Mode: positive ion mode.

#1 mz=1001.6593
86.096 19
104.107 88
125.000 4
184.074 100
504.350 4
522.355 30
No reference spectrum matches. No formula scored well. Fragments with one fitting formula: 104.107 C5H14NO+, 86.096 C5H12N+. Commonly read as 104.107 (choline), though other structures fit. RT 6.4 min.

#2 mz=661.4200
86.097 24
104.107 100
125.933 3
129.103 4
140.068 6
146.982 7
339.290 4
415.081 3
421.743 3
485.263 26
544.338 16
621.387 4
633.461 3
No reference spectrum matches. No formula scored well. Fragments with one fitting formula: 104.107 C5H14NO+, 86.097 C5H12N+. Commonly read as 104.107 (choline), 86.097 (leucine or isoleucine immonium), though other structures fit. RT 6.4 min.

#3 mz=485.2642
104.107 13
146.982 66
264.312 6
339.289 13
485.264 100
Best ion formula, uncertain: C23H43NaO7P+. Another ion of the same compound would help confirm this. Estimated probability 0.85. RT 6.4 min.
Peak assignments: 485.264: C23H43NaO7P+ precursor; 146.982: C2H5NaO4P+

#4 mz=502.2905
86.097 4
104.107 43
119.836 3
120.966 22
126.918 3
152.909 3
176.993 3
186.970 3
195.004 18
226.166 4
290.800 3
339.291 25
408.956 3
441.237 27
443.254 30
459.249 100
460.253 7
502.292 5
Likely the lipid LPE 18:1 (C23H46NO7P, [M+Na]+). Estimated probability 0.86. RT 6.4 min.
Peak assignments: 502.292: C23H46NNaO7P+ precursor; 459.249: C21H41NaO7P+ (C2H5N lost); 441.237: C21H39NaO6P+ (C2H7NO lost); 339.291: C21H39O3+; 195.004: C3H9NaO6P+; 104.107: C5H14NO+; 86.097: C5H12N+

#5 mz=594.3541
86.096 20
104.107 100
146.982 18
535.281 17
Tentatively the lipid LPC 22:4 (C30H54NO7P, [M+Na]+). Estimated probability 0.62. RT 6.5 min.
Peak assignments: 535.281: C27H45NaO7P+ (C3H9N lost); 146.982: C2H5NaO4P+; 104.107: C5H14NO+; 86.096: C5H12N+

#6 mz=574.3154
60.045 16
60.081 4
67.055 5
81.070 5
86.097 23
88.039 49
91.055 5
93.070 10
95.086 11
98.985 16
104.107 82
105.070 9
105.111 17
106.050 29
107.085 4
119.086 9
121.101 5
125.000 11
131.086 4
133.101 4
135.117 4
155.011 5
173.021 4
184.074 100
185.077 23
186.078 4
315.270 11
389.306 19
Likely the lipid LPS 22:4 (C28H48NO9P, [M+H]+). Estimated probability 0.72. RT 6.5 min.
Peak assignments: 389.306: C25H41O3+; 315.270: C22H35O+; 184.074: C5H15NO4P+; 173.021: C3H10O6P+; 155.011: C3H8O5P+; 133.101: C10H13+; 131.086: C10H11+; 125.000: C2H6O4P+; 121.101: C9H13+; 119.086: C9H11+; 106.050: C3H8NO3+; 105.070: C8H9+; 104.107: C5H14NO+; 98.985: H4O4P+; 95.086: C7H11+; 93.070: C7H9+; 91.055: C7H7+; 88.039: C3H6NO2+; 86.097: C5H12N+; 81.070: C6H9+; 67.055: C5H7+; 60.045: C2H6NO+

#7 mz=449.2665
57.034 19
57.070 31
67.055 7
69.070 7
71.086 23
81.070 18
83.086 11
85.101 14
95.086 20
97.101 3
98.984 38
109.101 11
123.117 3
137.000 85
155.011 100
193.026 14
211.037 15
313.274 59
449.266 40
C22H42O7P+; most likely C22H41O7P as [M+H]+. No structure assigned. Another ion of the same compound would help confirm this. Estimated probability 0.75. RT 6.6 min.
Peak assignments: 449.266: C22H42O7P+ precursor; 313.274: C19H37O3+; 211.037: C6H12O6P+; 193.026: C6H10O5P+; 155.011: C3H8O5P+; 137.000: C3H6O4P+; 109.101: C8H13+; 98.984: H4O4P+; 95.086: C7H11+; 85.101: C6H13+; 83.086: C6H11+; 81.070: C6H9+; 71.086: C5H11+; 69.070: C5H9+; 67.055: C5H7+; 57.070: C4H9+; 57.034: C3H5O+

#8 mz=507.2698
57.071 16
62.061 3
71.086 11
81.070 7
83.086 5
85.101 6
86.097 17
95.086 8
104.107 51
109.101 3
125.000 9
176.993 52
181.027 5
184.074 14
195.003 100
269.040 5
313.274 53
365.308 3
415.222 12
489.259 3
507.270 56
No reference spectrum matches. No formula scored well. Fragments with one fitting formula: 104.107 C5H14NO+, 95.086 C7H11+, 86.097 C5H12N+, 85.101 C6H13+, 81.070 C6H9+, 71.086 C5H11+, 57.071 C4H9+. Commonly read as 104.107 (choline), though other structures fit. RT 6.6 min.

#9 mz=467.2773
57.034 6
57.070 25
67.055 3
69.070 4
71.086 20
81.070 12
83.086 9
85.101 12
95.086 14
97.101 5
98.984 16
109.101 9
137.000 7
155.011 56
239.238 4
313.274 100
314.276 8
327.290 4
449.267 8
Best ion formula, uncertain: C22H44O8P+. Estimated probability 0.68. RT 6.6 min.
Peak assignments: 449.267: C22H42O7P+ (H2O lost); 313.274: C19H37O3+; 239.238: C16H31O+; 155.011: C3H8O5P+; 137.000: C3H6O4P+; 109.101: C8H13+; 98.984: H4O4P+; 97.101: C7H13+; 95.086: C7H11+; 85.101: C6H13+; 83.086: C6H11+; 81.070: C6H9+; 71.086: C5H11+; 57.070: C4H9+; 57.034: C3H5O+

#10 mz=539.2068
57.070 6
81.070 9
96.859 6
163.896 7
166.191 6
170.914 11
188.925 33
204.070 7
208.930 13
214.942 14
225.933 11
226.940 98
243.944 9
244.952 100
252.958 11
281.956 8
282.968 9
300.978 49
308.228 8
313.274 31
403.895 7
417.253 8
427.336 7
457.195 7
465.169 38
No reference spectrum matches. No formula scored well. Fragments with one fitting formula: 81.070 C6H9+, 57.070 C4H9+. RT 6.6 min.

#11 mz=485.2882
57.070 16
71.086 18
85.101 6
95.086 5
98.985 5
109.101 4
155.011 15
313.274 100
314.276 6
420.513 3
Tentatively the lipid LPG 16:0 (C22H45O9P, [M+H]+). Estimated probability 0.66. RT 6.6 min.
Peak assignments: 313.274: C19H37O3+; 155.011: C3H8O5P+; 98.985: H4O4P+; 95.086: C7H11+; 85.101: C6H13+; 71.086: C5H11+; 57.070: C4H9+

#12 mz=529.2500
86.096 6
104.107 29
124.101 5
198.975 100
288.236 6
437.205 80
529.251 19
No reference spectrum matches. No formula scored well. Fragments with one fitting formula: 104.107 C5H14NO+, 86.096 C5H12N+. Commonly read as 104.107 (choline), though other structures fit. RT 6.6 min.

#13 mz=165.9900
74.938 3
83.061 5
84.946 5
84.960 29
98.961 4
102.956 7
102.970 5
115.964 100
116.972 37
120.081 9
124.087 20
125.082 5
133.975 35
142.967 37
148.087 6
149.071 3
Likely inorganic or metal-containing ion. Estimated probability 0.80. RT 6.6 min.

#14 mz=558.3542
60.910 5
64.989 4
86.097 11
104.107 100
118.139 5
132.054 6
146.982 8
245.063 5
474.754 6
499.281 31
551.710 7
Tentatively the lipid LPC 19:1 (C27H54NO7P, [M+Na]+). Estimated probability 0.94. RT 6.7 min.
Peak assignments: 499.281: C24H45NaO7P+ (C3H9N lost); 146.982: C2H5NaO4P+; 104.107: C5H14NO+; 86.097: C5H12N+

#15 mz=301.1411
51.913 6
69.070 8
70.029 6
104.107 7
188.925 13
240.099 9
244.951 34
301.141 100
Best ion formula, uncertain: C16H22NaO4+. A better scan would help confirm this. RT 6.7 min.

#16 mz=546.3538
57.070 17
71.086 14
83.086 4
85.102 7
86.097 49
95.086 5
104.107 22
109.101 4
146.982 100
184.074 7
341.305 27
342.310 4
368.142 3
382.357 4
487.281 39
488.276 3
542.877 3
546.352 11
C26H54NNaO7P+; most likely C26H54NO7P as [M+Na]+. No structure assigned. Likely class: Glycerophospholipids. Estimated probability 0.99. RT 6.7 min.
Peak assignments: 546.352: C26H54NNaO7P+ precursor; 487.281: C23H45NaO7P+ (C3H9N lost); 341.305: C21H41O3+; 146.982: C2H5NaO4P+; 109.101: C8H13+; 104.107: C5H14NO+; 95.086: C7H11+; 86.097: C5H12N+; 85.102: C6H13+; 71.086: C5H11+; 57.070: C4H9+

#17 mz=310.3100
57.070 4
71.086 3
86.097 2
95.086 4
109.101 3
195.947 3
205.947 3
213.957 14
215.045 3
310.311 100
C20H40NO+; most likely C20H39NO as [M+H]+. No structure assigned. RT 6.8 min.

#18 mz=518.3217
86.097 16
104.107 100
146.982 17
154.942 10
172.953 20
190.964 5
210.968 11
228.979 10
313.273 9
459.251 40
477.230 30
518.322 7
Tentatively the lipid LPC 16:0 (C24H50NO7P, [M+Na]+). Estimated probability 0.57. RT 6.8 min.
Peak assignments: 518.322: C24H50NNaO7P+ precursor; 313.273: C19H37O3+; 146.982: C2H5NaO4P+; 104.107: C5H14NO+; 86.097: C5H12N+

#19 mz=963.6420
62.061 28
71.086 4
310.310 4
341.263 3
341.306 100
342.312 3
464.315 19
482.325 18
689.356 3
Best ion formula, uncertain: C46H97N2O14P2+. Likely class: Glycerophospholipids. Estimated probability 0.89. RT 6.8 min.
Peak assignments: 482.325: C23H49NO7P+; 341.306: C21H41O3+; 62.061: C2H8NO+

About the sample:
Organism or sample type: Mus musculus
Instrument: Q Exactive
Method: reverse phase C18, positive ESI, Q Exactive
Extract: methanol-water (1:1)
Material: duodenum
Data set: ABX 3D Mouse Plates 1-16
Accession: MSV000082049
